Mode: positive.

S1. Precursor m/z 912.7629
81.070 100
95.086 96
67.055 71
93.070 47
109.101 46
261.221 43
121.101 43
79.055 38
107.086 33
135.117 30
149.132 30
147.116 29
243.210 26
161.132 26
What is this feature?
Small ions: 161.132 C12H17+, 149.132 C11H17+, 147.116 C11H15+, 135.117 C10H15+, 109.101 C8H13+, 107.086 C8H11+, 95.086 C7H11+, 93.070 C7H9+. Formula: undetermined. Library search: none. Retention 66.9 min.

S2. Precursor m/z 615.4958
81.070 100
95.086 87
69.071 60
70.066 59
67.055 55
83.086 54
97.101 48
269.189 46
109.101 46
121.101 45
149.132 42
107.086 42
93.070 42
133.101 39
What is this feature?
Small ions: 149.132 C11H17+, 133.101 C10H13+, 109.101 C8H13+, 107.086 C8H11+, 97.101 C7H13+, 95.086 C7H11+, 93.070 C7H9+. Formula: undetermined. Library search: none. Retention 66.9 min.

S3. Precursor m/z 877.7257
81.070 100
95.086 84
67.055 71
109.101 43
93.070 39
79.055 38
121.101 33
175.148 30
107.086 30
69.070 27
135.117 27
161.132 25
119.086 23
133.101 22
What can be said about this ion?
Small ions: 161.132 C12H17+, 135.117 C10H15+, 133.101 C10H13+, 119.086 C9H11+, 109.101 C8H13+, 107.086 C8H11+, 95.086 C7H11+, 93.070 C7H9+. Formula: undetermined. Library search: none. Retention 66.9 min.

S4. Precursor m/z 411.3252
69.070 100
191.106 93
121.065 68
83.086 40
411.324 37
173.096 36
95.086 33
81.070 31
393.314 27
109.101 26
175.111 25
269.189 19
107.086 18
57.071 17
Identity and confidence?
Small ions: 121.065 C8H9O+, 109.101 C8H13+, 107.086 C8H11+, 95.086 C7H11+. Formula: undetermined. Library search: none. Retention 66.9 min.

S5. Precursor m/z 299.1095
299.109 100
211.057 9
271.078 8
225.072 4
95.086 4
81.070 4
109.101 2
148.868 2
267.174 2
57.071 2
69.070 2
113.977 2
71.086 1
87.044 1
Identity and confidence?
Small ions: 109.101 C8H13+, 95.086 C7H11+, 81.070 C6H9+. Formula: undetermined. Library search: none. Retention 67.0 min.

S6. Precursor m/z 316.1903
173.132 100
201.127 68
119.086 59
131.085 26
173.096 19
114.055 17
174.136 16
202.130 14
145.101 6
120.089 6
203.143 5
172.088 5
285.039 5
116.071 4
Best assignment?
Small ions: 173.132 C13H17+, 145.101 C11H13+, 131.085 C10H11+, 119.086 C9H11+, 114.055 C5H8NO2+. Formula: undetermined. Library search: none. Retention 67.0 min.

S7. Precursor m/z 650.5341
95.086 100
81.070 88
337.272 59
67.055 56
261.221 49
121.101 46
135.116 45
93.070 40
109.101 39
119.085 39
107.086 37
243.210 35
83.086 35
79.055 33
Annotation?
Small ions: 135.116 C10H15+, 119.085 C9H11+, 109.101 C8H13+, 107.086 C8H11+, 95.086 C7H11+, 93.070 C7H9+. Formula: undetermined. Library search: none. Retention 67.0 min.

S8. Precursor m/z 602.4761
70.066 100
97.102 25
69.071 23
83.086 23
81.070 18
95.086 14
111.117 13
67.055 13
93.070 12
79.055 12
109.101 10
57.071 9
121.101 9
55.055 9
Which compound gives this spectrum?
Small ions: 111.117 C8H15+, 109.101 C8H13+, 97.102 C7H13+. Formula: undetermined. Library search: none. Retention 67.0 min.

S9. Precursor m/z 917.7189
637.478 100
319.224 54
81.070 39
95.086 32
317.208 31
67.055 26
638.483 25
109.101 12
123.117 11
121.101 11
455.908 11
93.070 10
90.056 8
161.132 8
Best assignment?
Small ions: 161.132 C12H17+, 123.117 C9H15+, 109.101 C8H13+, 95.086 C7H11+, 93.070 C7H9+. Formula: undetermined. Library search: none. Retention 67.1 min.

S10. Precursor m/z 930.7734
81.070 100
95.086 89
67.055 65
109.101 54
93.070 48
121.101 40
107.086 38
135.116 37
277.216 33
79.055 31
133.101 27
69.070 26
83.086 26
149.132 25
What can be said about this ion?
Small ions: 149.132 C11H17+, 135.116 C10H15+, 133.101 C10H13+, 109.101 C8H13+, 107.086 C8H11+, 95.086 C7H11+, 93.070 C7H9+. Formula: undetermined. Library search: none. Retention 67.1 min.

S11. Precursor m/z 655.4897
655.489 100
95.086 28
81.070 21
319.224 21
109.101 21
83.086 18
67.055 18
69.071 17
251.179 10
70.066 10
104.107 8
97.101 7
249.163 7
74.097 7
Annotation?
Small ions: 109.101 C8H13+, 97.101 C7H13+, 95.086 C7H11+. Formula: undetermined. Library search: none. Retention 67.1 min.

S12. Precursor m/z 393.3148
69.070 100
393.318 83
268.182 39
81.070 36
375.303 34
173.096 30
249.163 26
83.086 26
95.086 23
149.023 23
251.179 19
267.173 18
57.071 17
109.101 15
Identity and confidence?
Small ions: 109.101 C8H13+. Formula: undetermined. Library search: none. Retention 67.1 min.

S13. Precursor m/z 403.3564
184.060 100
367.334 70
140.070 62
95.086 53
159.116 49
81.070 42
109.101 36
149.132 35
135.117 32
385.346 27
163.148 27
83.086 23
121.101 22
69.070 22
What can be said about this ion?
Small ions: 163.148 C12H19+, 159.116 C12H15+, 149.132 C11H17+, 140.070 C7H10NO2+, 135.117 C10H15+, 109.101 C8H13+, 95.086 C7H11+. Formula: undetermined. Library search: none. Retention 67.2 min.

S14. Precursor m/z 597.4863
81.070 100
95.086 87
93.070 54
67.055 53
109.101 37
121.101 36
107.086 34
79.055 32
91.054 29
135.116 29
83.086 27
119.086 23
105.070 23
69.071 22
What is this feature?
Small ions: 135.116 C10H15+, 119.086 C9H11+, 109.101 C8H13+, 107.086 C8H11+, 105.070 C8H9+, 95.086 C7H11+, 93.070 C7H9+, 91.054 C7H7+. Often a marker: 91.054 (benzyl or tropylium); isomers are possible. Formula: undetermined. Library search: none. Retention 67.2 min.

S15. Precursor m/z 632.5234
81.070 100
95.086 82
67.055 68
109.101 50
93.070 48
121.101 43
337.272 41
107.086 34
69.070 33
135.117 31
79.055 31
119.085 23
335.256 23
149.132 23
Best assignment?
Small ions: 149.132 C11H17+, 135.117 C10H15+, 119.085 C9H11+, 109.101 C8H13+, 107.086 C8H11+, 95.086 C7H11+, 93.070 C7H9+. Formula: undetermined. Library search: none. Retention 67.3 min.

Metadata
Source: Aspergillus wentii
Acquired on: Q Exactive
Dataset: FAC-MS A terreus
Tags: FAC-MS
Accession: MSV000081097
